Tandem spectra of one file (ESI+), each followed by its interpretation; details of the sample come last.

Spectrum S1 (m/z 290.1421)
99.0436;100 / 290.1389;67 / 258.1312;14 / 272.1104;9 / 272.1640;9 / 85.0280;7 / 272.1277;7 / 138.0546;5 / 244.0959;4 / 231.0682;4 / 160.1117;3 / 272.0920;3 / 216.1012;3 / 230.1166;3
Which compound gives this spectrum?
Fragments with one fitting formula: 99.0436 C5H7O2+, 85.0280 C4H5O2+. Candidate ion formulas, none certain: C13H24NO4S+, score 0.49. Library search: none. RT = 188 s

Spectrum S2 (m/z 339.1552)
339.1554;100 = C16H23N2O6+ (precursor) / 196.0965;84 = C10H14NO3+ (*NC(Cc1ccc(O)cc1)C(=O)OC) / 179.0699;83 = C10H11O3+ (*C(Cc1ccc(O)cc1)C(=O)OC) / 136.0754;81 = C8H10NO+ tyrosine immonium / 137.0595;48 = C8H9O2+ / 84.0441;31 = C4H6NO+ / 321.1445;29 = C16H21N2O5+ (loss of H2O) / 322.1281;20 = C16H20NO6+ (loss of NH3) / 147.0439;14 = C9H7O2+ / 144.0652;14 = C6H10NO3+ (*C(=O)CCC(N)C(=O)OC) / 321.1083;14 / 119.0488;12 = C8H7O+ / 261.1234;11 = C14H17N2O3+ (loss of C2H6O3) / 293.1141;10 / 307.1285;9 = C15H19N2O5+ (loss of CH4O) / 202.0858;9 = C12H12NO2+ / 262.1071;8 = C14H16NO4+ (loss of C2H7NO2) / 304.1177;7 = C16H18NO5+ (loss of H2O + NH3) / 279.1343;7 = C14H19N2O4+ (loss of C2H4O2) / 234.1121;6 = C13H16NO3+ / 293.1497;6 = C15H21N2O4+ (loss of CH2O2) / 229.0853;6 = C14H13O3+
What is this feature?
Likely COC(=O)C(N)CCC(=O)NC(Cc1ccc(O)cc1)C(=O)OC (C16H22N2O6, [M+H]+). Likely class: Carboxylic acids and derivatives. (p = 0.71). RT = 178 s.
Structure candidates for C16H22N2O6 [M+H]+, most likely first: COC(=O)C(N)CCC(=O)NC(Cc1ccc(O)cc1)C(=O)OC 0.71; not listed 0.29

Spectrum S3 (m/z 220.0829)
220.0828;100 = C9H10N5O2+ (precursor) / 202.0722;21 = C9H8N5O+ (loss of H2O) / 175.0612;15 = C8H7N4O+ (loss of CH3NO) / 202.1224;15 / 185.0457;14 = C9H5N4O+ (loss of H2O + NH3) / 192.0879;13 = C8H10N5O+ (loss of CO) / 159.0665;12 = C8H7N4+ (loss of CH3NO2) / 174.0912;7 / 177.0771;7 = C8H9N4O+ (loss of HNCO) / 174.1275;7 / 192.1018;6 / 160.0755;5 / 164.0566;5 = C6H6N5O+ (loss of C3H4O) / 178.0721;4 = C7H8N5O+ (loss of C2H2O) / 202.0858;4 / 160.1120;4 / 146.0964;4 / 160.0503;4 = C8H6N3O+ (loss of CH4N2O) / 176.0703;4 / 96.0804;3 = C6H10N+ / 157.0508;3 = C8H5N4+ (loss of CH5NO2) / 134.0712;3 = C7H8N3+ (loss of C2H2N2O2)
Annotation?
[M+H]+ of C9H9N5O2; a weak lead is 2-amino-6-propanoyl-3H-pteridin-4-one, CCC(=O)c1cnc2nc(N)[nH]c(=O)c2n1 or something close to it. (p = 0.55). RT = 184 s

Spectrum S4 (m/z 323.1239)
323.1228;100 = C15H19N2O6+ (precursor) / 305.1121;43 = C15H17N2O5+ (loss of H2O) / 305.1482;35 / 277.1180;21 = C14H17N2O4+ (loss of CH2O2) / 291.1328;19 / 273.1223;16 / 189.0902;11 = C12H13O2+ / 306.0958;11 = C15H16NO6+ (loss of NH3) / 237.1223;11 = C12H17N2O3+ (loss of C3H2O3) / 291.0967;10 = C14H15N2O5+ (loss of CH4O) / 217.0851;10 = C13H13O3+ / 124.0751;10 = C7H10NO+ / 263.1022;10 = C13H15N2O4+ (loss of C2H4O2) / 234.1112;9 = C13H16NO3+ (loss of C2H3NO3) / 245.0914;9 = C13H13N2O3+ (loss of C2H6O3) / 173.0952;9 = C12H13O+ / 203.1057;8 = C13H15O2+ / 205.0965;8 = C11H13N2O2+ / 306.1318;8 / 245.1278;8 = C14H17N2O2+ (loss of CH2O4) / 260.0903;8 / 263.1382;8
Identity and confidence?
Ion formula probably C15H19N2O6+. (p = 0.76). RT = 183 s

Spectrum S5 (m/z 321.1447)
321.1449;100 = C16H21N2O5+ (precursor) / 303.1339;19 = C16H19N2O4+ (loss of H2O) / 303.0976;12 / 289.1185;12 = C15H17N2O4+ (loss of CH4O) / 275.1394;9 = C15H19N2O3+ (loss of CH2O2) / 201.0908;7 = C13H13O2+ / 275.0909;7 = C15H15O5+ (loss of CH6N2) / 229.0858;7 = C14H13O3+ (loss of C2H8N2O2) / 257.1169;6 / 261.1240;6 / 173.0959;6 = C12H13O+ / 215.1066;5 = C14H15O2+ / 275.1039;5 / 187.1114;5 = C13H15O+ / 229.1221;5 = C15H17O2+ (loss of CH4N2O3) / 257.0808;5 = C15H13O4+ (loss of CH8N2O) / 159.0804;5 = C11H11O+ / 304.1179;5 = C16H18NO5+ (loss of NH3) / 189.0906;5 = C12H13O2+ / 175.0753;5 = C11H11O2+ / 271.1079;5 = C15H15N2O3+ (loss of CH6O2) / 187.0750;4 = C12H11O2+
Best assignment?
Ion formula probably C16H21N2O5+. (p = 0.71). RT = 186 s

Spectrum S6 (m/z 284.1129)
266.1020;100 = C13H16NO5+ (loss of H2O) / 284.1123;38 = C13H18NO6+ (precursor) / 266.2112;33 / 266.1498;29 / 238.1069;28 = C12H16NO4+ (loss of CH2O2) / 192.1015;27 = C11H14NO2+ (loss of C2H4O4) / 60.0442;19 = C2H6NO+ / 107.0852;18 = C8H11+ / 151.0750;14 = C9H11O2+ / 98.0961;13 = C6H12N+ / 114.0910;11 = C6H12NO+ / 220.0965;9 = C12H14NO3+ (loss of CH2O2 + H2O) / 133.0645;9 = C9H9O+ / 123.0800;8 = C8H11O+ / 96.0804;8 = C6H10N+ / 206.0808;8 = C11H12NO3+ (loss of C2H6O3) / 95.0852;7 = C7H11+ / 70.0649;7 = C4H8N+ / 164.1066;6 = C10H14NO+ / 148.0752;6 = C9H10NO+ / 210.1485;6 / 212.1178;6
What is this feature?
C13H18NO6+; most likely C13H17NO6 as [M+H]+. No structure assigned. (p = 0.84). RT = 180 s

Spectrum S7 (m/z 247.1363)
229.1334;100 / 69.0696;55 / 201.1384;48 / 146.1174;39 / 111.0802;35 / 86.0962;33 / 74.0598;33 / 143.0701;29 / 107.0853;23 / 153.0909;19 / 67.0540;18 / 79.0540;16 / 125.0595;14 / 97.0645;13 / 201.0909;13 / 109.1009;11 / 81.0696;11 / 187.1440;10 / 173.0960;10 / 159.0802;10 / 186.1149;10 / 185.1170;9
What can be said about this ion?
Fragments with one fitting formula: 143.0701 C7H11O3+, 111.0802 C7H11O+, 109.1009 C8H13+, 97.0645 C6H9O+, 81.0696 C6H9+, 74.0598 C3H8NO+, 69.0696 C5H9+, 67.0540 C5H7+. No confident formula. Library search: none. RT = 187 s

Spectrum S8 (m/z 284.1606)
284.1611;100 = C13H22N3O4+ (precursor) / 266.1500;26 = C13H20N3O3+ (loss of H2O) / 266.1024;17 / 170.0922;12 = C7H12N3O2+ / 206.0810;12 = C11H12NO3+ (loss of C2H10N2O) / 238.1072;7 = C12H16NO4+ (loss of CH6N2) / 162.0913;6 = C10H12NO+ / 266.1749;6 / 248.0926;6 / 248.1394;5 = C13H18N3O2+ (loss of 2 H2O) / 220.0966;5 = C12H14NO3+ (loss of CH8N2O) / 224.0915;5 = C11H14NO4+ (loss of C2H8N2) / 194.0493;5 / 60.0555;5 / 206.1288;4 = C11H16N3O+ (loss of C2H6O3) / 224.1030;4 = C10H14N3O3+ (loss of C3H8O) / 178.0860;4 = C10H12NO2+ / 224.1280;3 = C12H18NO3+ (loss of CH4N2O) / 224.1644;3 / 174.0913;3 = C11H12NO+ / 240.1709;3 = C12H22N3O2+ (loss of CO2) / 156.0767;3 = C6H10N3O2+
Identity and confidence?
Ion formula probably C13H22N3O4+. The call may need more than this one scan. (p = 0.65). RT = 186 s.
Structure candidates for C13H21N3O4 [M+H]+, most likely first: Pro-Ala-Pro, CC(NC(=O)C1CCCN1)C(=O)N1CCCC1C(=O)O 0.30; not listed 0.70

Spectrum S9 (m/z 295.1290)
280.1177;100 / 252.1228;80 = C13H18NO4+ (loss of HNCO) / 280.0813;58 / 280.1542;58 / 224.1277;53 = C12H18NO3+ (loss of C2HNO2) / 238.1070;52 = C12H16NO4+ (loss of C2H3NO) / 234.1122;49 = C13H16NO3+ (loss of CH3NO2) / 262.1071;39 / 252.1592;35 / 280.1906;33 / 192.1018;33 = C11H14NO2+ / 220.0965;32 = C12H14NO3+ (loss of C2H5NO2) / 206.1173;28 = C12H16NO2+ (loss of C2H3NO3) / 266.1018;26 = C13H16NO5+ (loss of CH3N) / 208.1330;25 = C12H18NO2+ (loss of C2HNO3) / 178.0860;25 = C10H12NO2+ / 206.0808;25 = C11H12NO3+ (loss of C3H7NO2) / 110.0597;24 = C6H8NO+ / 119.0852;23 = C9H11+ / 207.1013;22 = C12H15O3+ (loss of C2H4N2O2) / 74.0233;21 = C2H4NO2+ / 234.0758;20 = C12H12NO4+ (loss of C2H7NO)
Best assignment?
C14H19N2O5+; most likely C14H18N2O5 as [M+H]+. No structure assigned. (p = 0.77). RT = 174 s

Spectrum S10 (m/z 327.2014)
89.0594;100 = C4H9O2+ / 133.0857;43 = C6H13O3+ / 134.0890;35 / 90.0628;35 / 310.1279;21 / 310.0919;11 / 292.1177;11 / 293.1018;10 / 311.1118;10 / 178.1152;8 / 70.0648;8 / 264.1230;8 / 247.0959;8 / 265.1067;7 / 177.1119;7 = C8H17O4+ / 310.1648;7 / 282.0968;7 / 156.1017;6 / 254.1389;6 / 275.0914;6 / 250.1070;6 / 282.1335;6
Best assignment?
Tentatively heptaethylene glycol, OCCOCCOCCOCCOCCOCCOCCO (C14H30O8, [M+H]+). (p = 0.61). RT = 180 s.
Structure candidates for C14H30O8 [M+H]+, most likely first: heptaethylene glycol, OCCOCCOCCOCCOCCOCCOCCO 0.61; not listed 0.39

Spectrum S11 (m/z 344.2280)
89.0593;100 = C4H9O2+ (*CCOCCO) / 133.0855;56 = C6H13O3+ (*CCOCCOCCO) / 328.2041;55 / 134.0888;38 / 90.0627;36 / 178.1150;13 / 177.1117;10 = C8H17O4+ (*CCOCCOCCOCCO) / 227.1061;4 / 327.1330;4 / 225.0905;3 / 299.1264;3 / 299.0901;3
What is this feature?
Likely heptaethylene glycol, OCCOCCOCCOCCOCCOCCOCCO (C14H30O8, [M+NH4]+). (p = 0.81). RT = 180 s.
Structure candidates for C14H30O8 [M+NH4]+, most likely first: heptaethylene glycol, OCCOCCOCCOCCOCCOCCOCCO 0.81; not listed 0.19

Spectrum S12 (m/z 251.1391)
120.0800;100 = C8H10N+ / 251.1378;92 = C13H19N2O3+ (precursor) / 233.1272;17 = C13H17N2O2+ (loss of H2O) / 124.0750;17 = C7H10NO+ / 163.0745;14 = C10H11O2+ (loss of C3H8N2O) / 206.1163;14 = C12H16NO2+ (loss of CH3NO) / 205.0847;13 = C12H13O3+ (loss of CH6N2) / 121.0640;12 = C8H9O+ / 150.0905;11 = C9H12NO+ / 191.0690;11 = C11H11O3+ (loss of C2H8N2) / 177.0900;11 = C11H13O2+ (loss of C2H6N2O) / 233.0793;11 / 234.1112;11 = C13H16NO3+ (loss of NH3) / 159.0797;10 = C11H11O+ (loss of C2H8N2O2) / 207.1117;9 = C11H15N2O2+ (loss of C2H4O) / 191.1057;9 = C12H15O2+ (loss of CH4N2O) / 205.1324;9 = C12H17N2O+ (loss of CH2O2) / 135.0796;9 = C9H11O+ / 233.0914;8 / 149.0953;8 = C10H13O+ / 161.0952;8 = C11H13O+ (loss of C2H6N2O2) / 105.0693;8 = C8H9+
Identity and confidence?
Ion formula probably C13H19N2O3+. The call may need more than this one scan. (p = 0.57). RT = 183 s

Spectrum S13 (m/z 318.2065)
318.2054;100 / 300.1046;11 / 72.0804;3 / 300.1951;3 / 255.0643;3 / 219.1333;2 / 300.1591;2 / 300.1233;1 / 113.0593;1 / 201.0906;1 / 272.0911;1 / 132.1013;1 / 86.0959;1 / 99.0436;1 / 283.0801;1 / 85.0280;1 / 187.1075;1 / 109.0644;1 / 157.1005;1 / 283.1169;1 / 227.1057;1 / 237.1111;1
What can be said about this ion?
Ion formula probably C19H28NO3+. This scan alone may not settle the call. RT = 183 s

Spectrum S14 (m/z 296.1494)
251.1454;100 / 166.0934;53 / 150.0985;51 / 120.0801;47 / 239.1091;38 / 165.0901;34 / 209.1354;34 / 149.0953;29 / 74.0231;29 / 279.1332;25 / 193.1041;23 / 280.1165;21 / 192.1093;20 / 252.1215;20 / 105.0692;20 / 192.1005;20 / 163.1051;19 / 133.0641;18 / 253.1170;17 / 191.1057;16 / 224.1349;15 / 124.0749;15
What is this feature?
Composition C15H22NO5+; not identified further. This scan alone may not settle the call. Much of the strong signal is not assigned to this ion. RT = 182 s

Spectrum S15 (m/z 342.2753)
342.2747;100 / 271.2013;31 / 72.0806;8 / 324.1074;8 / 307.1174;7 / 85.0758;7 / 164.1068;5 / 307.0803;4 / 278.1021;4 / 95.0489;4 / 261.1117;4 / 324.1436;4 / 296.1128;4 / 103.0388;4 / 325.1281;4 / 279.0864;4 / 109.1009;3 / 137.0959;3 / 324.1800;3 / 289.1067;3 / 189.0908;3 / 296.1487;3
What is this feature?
Fragments with one fitting formula: 164.1068 C10H14NO+, 137.0959 C9H13O+, 109.1009 C8H13+, 103.0388 C4H7O3+, 95.0489 C6H7O+, 85.0758 C4H9N2+, 72.0806 C4H10N+. Candidate ion formulas, none certain: C18H36N3O3+, score 0.17. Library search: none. RT = 187 s

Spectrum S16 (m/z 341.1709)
341.1709;100 = C16H25N2O6+ (precursor) / 282.1573;17 = C14H22N2O4+• / 323.1245;8 / 324.1078;5 / 326.1474;4 = C15H22N2O6+• / 295.1308;4 / 309.1083;3 / 281.1137;3 = C13H17N2O5+ (loss of C3H8O) / 324.1449;3 / 323.1607;3 / 124.0755;2 = C7H10NO+ / 217.0856;2 = C13H13O3+ / 189.0908;2 = C12H13O2+ / 277.1067;2 = C15H17O5+ (loss of CH8N2O) / 177.0909;2 = C11H13O2+ / 263.1039;2 / 173.0959;2 = C12H13O+ / 309.1447;2 = C15H21N2O5+ (loss of CH4O) / 147.0803;2 = C10H11O+ / 251.1392;2 = C13H19N2O3+ (loss of C3H6O3) / 111.0439;2 = C6H7O2+ / 175.0752;2 = C11H11O2+
What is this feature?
Ion formula probably C16H25N2O6+. (p = 0.52). RT = 180 s

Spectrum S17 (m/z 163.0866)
163.0864;100 = C9H11N2O+ (precursor) / 135.0802;25 / 91.0540;22 = C7H7+ (loss of C2H4N2O) / 79.0539;18 = C6H7+ (loss of C3H4N2O) / 135.0438;17 / 117.0696;15 / 95.0488;14 = C6H7O+ (loss of C3H4N2) / 107.0853;13 = C8H11+ (loss of CN2O) / 148.0629;13 = C8H8N2O+• / 145.0758;11 = C9H9N2+ (loss of H2O) / 133.0282;10 / 105.0445;10 = C6H5N2+ (loss of C3H6O) / 118.0648;10 = C8H8N+ (loss of CH3NO) / 105.0696;10 = C8H9+ (loss of CH2N2O) / 107.0489;9 = C7H7O+ (loss of C2H4N2) / 93.0696;8 = C7H9+ (loss of C2H2N2O) / 136.0755;8 = C8H10NO+ (loss of HCN) / 145.0646;7 / 121.0645;7 = C8H9O+ (loss of CH2N2) / 115.0539;6 / 77.0383;6 = C6H5+ (loss of C3H6N2O) / 145.1009;5
What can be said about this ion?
Composition C9H11N2O+; not identified further. (p = 0.98). RT = 183 s

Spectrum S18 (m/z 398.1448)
398.1440;100 = C18H24NO9+ (precursor) / 380.1340;67 = C18H22NO8+ (loss of H2O) / 363.1079;58 / 381.1187;53 / 362.1241;34 / 317.1018;30 = C17H17O6+ (loss of CH7NO3) / 363.1441;30 / 335.1125;27 = C17H19O7+ (loss of CH5NO2) / 345.0970;25 = C18H17O7+ (loss of 2 H2O + NH3) / 352.1396;25 / 320.1133;23 = C16H18NO6+ (loss of C2H6O3) / 334.1288;23 = C17H20NO6+ (loss of CH2O2 + H2O) / 380.1713;21 / 345.1330;19 / 366.1184;19 = C17H20NO8+ (loss of CH4O) / 289.1068;18 = C16H17O5+ / 380.0981;18 / 317.1383;17 / 338.1233;17 = C16H20NO7+ (loss of C2H4O2) / 362.1599;16 / 274.1078;16 = C15H16NO4+ / 271.0962;15 = C16H15O4+
What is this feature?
Ion formula probably C18H24NO9+. (p = 0.89). RT = 184 s

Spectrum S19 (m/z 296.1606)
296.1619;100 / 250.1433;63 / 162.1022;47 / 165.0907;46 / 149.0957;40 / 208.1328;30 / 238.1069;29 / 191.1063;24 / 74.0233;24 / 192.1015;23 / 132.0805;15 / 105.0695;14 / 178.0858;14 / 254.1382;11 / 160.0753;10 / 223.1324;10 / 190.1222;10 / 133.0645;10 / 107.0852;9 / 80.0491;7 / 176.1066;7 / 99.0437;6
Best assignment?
Candidate ion formulas, none certain: C14H22N3O4+, score 0.82. Top candidate: [M+H]+ of C14H21N3O4. Under C14H22N3O4+: main product ions: 254.1382 C13H20NO4+, 238.1069 C12H16NO4+, 223.1324 C13H19O3+, 208.1328 C12H18NO2+, 192.1015 C11H14NO2+, 191.1063 C12H15O2+, 190.1222 C12H16NO+, 178.0858 C10H12NO2+, 176.1066 C11H14NO+, 165.0907 C10H13O2+, 162.1022 C9H12N3+, 160.0753 C10H10NO+, 149.0957 C10H13O+, 133.0645 C9H9O+, 132.0805 C9H10N+, 107.0852 C8H11+, 105.0695 C8H9+, 99.0437 C5H7O2+, 80.0491 C5H6N+, 74.0233 C2H4NO2+. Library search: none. RT = 181 s

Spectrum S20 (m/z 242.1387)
122.0962;100 = C8H12N+ / 182.1173;70 = C10H16NO2+ (loss of C2H4O2) / 182.0809;42 = C9H12NO3+ (loss of C3H8O) / 242.1384;40 = C12H20NO4+ (precursor) / 100.0754;30 = C5H10NO+ / 70.0649;30 = C4H8N+ / 95.0852;18 = C7H11+ / 168.0654;16 = C8H10NO3+ (loss of C4H10O) / 138.1275;13 = C9H16N+ / 150.0911;12 = C9H12NO+ (loss of C3H8O3) / 136.0755;11 = C8H10NO+ / 224.0915;10 / 88.0390;10 = C3H6NO2+ / 80.0492;8 = C5H6N+ / 164.0704;7 = C9H10NO2+ (loss of C3H10O2) / 168.1018;7 = C9H14NO2+ (loss of C3H6O2) / 93.0696;7 = C7H9+ / 138.0911;7 = C8H12NO+ / 108.0805;6 = C7H10N+ / 108.0442;6 = C6H6NO+ / 140.0703;6 = C7H10NO2+ / 122.0598;5 = C7H8NO+
Which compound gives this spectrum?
Tentatively C=C(C)C1CNC(C(=O)OC)C1CC(=O)OC (C12H19NO4, [M+H]+). (p = 0.58). RT = 188 s.
Structure candidates for C12H19NO4 [M+H]+, most likely first: C=C(C)C1CNC(C(=O)OC)C1CC(=O)OC 0.58; not listed 0.42

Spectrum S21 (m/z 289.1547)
257.1283;100 = C15H17N2O2+ (loss of CH4O) / 289.1546;24 = C16H21N2O3+ (precursor) / 271.1075;17 / 229.1334;16 = C14H17N2O+ (loss of C2H4O2) / 176.0916;5 / 242.1048;5 / 214.1099;5 / 86.0962;4 = C5H12N+
Identity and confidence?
Tentatively COC(=O)c1ccc(C)cc1C1=NC(C)(C(C)C)C(=O)N1 (C16H20N2O3, [M+H]+). (p = 0.61). RT = 190 s.
Structure candidates for C16H20N2O3 [M+H]+, most likely first: COC(=O)c1ccc(C)cc1C1=NC(C)(C(C)C)C(=O)N1 0.61; Imazamethabenz methyl (meta), COC(=O)c1cc(C)ccc1C1=NC(C)(C(C)C)C(=O)N1 0.16; Rollipyrrole, C=CC1=C(C)C(=O)NC1(C=C1NC(=O)C(CC)=C1C)OC 0.06; CCC1=C(C)C(=O)NC1=Cc1[nH]c(C)c(C(=O)OC)c1C 0.04; not listed 0.13

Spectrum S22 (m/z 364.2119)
364.2119;100 = C20H30NO5+ (precursor) / 332.1856;24 = C19H26NO4+ (loss of CH4O) / 124.1119;3 = C8H14N+ / 314.1752;2 = C19H24NO3+ (loss of CH6O2) / 346.1293;2 / 346.1659;2 / 346.2018;1 / 347.1605;1 / 318.1342;1 / 347.1229;1 / 346.0933;1 / 346.1431;1 / 318.0994;1 / 70.0649;1 / 300.1237;1 / 328.1190;1
What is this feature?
C20H30NO5+; most likely C20H29NO5 as [M+H]+. No structure assigned. (p = 0.82). RT = 188 s

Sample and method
Mass spectrometer: Orbitrap Fusion Lumos
Study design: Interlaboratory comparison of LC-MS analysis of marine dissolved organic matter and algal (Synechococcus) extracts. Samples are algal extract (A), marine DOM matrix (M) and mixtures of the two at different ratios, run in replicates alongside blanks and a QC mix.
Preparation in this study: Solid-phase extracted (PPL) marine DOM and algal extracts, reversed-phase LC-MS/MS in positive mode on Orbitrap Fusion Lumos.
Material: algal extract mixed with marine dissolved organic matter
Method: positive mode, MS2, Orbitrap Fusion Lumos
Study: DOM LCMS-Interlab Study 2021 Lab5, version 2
